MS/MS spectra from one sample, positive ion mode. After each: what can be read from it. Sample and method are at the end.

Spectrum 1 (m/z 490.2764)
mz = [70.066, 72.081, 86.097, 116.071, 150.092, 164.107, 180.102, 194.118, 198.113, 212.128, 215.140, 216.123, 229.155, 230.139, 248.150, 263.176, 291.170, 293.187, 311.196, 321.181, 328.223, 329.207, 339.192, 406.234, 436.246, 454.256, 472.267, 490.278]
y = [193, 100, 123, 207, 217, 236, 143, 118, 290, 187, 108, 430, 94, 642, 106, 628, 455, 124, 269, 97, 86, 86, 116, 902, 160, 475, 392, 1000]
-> Likely formula C22H39N3O9 ([M+H]+, ion C22H40N3O9+). It comes off at 2.1 min.
Assigned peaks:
  490.278 = C22H40N3O9+ (precursor)
  472.267 = C22H38N3O8+
  454.256 = C22H36N3O7+
  436.246 = C22H34N3O6+
  406.234 = C21H32N3O5+
  339.192 = C17H27N2O5+
  329.207 = C16H29N2O5+
  328.223 = C16H30N3O4+
  311.196 = C16H27N2O4+
  293.187 = C16H25N2O3+
  263.176 = C15H23N2O2+
  248.150 = C11H22NO5+
  230.139 = C11H20NO4+
  229.155 = C11H21N2O3+
  216.123 = C10H18NO4+
  215.140 = C10H19N2O3+
  212.128 = C11H18NO3+
  198.113 = C10H16NO3+
  194.118 = C11H16NO2+
  180.102 = C10H14NO2+
  164.107 = C10H14NO+
  150.092 = C9H12NO+
  116.071 = C5H10NO2+
  86.097 = C5H12N+
  72.081 = C4H10N+
  70.066 = C4H8N+

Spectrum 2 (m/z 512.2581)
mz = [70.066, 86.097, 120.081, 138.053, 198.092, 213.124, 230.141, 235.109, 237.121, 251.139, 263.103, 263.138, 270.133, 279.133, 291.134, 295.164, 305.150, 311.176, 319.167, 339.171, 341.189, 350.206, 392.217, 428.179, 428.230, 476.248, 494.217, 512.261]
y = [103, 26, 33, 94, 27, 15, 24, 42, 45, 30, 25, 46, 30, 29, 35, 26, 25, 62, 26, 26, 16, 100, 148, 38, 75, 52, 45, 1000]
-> Likely formula C22H39N3O9 ([M+Na]+, ion C22H39N3NaO9+). Class: Carboxylic acids and derivatives. It comes off at 2.2 min.
Assigned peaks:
  512.261 = C22H39N3NaO9+ (precursor)
  350.206 = C16H29N3NaO4+
  341.189 = C20H25N2O3+
  339.171 = C20H23N2O3+
  311.176 = C19H23N2O2+
  291.134 = C13H20N2NaO4+
  230.141 = C11H20NO4+
  198.092 = C13H12NO+
  138.053 = C5H9NNaO2+
  120.081 = C8H10N+
  86.097 = C5H12N+
  70.066 = C4H8N+

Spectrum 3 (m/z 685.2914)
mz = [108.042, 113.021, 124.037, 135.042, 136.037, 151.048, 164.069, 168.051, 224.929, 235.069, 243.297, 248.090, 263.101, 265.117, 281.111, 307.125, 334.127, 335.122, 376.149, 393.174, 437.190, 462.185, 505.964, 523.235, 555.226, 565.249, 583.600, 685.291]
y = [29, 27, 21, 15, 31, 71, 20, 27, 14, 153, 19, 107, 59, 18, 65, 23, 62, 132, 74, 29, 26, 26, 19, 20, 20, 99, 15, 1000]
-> Likely formula C28H46N4O14 ([M+Na]+, ion C28H46N4NaO14+). Another ion of the same compound would help confirm this. It comes off at 2.2 min.
Assigned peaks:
  685.291 = C28H46N4NaO14+ (precursor)
  168.051 = C4H10NO6+
  151.048 = C5H8N2NaO2+
  136.037 = C5H7NNaO2+
  124.037 = C4H7NNaO2+
  113.021 = C3H6NaO3+

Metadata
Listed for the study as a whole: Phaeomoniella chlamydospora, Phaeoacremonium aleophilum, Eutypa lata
Mass spectrometer: Q Exactive
Material: fungal culture extract
Study: Fungal Siderophores
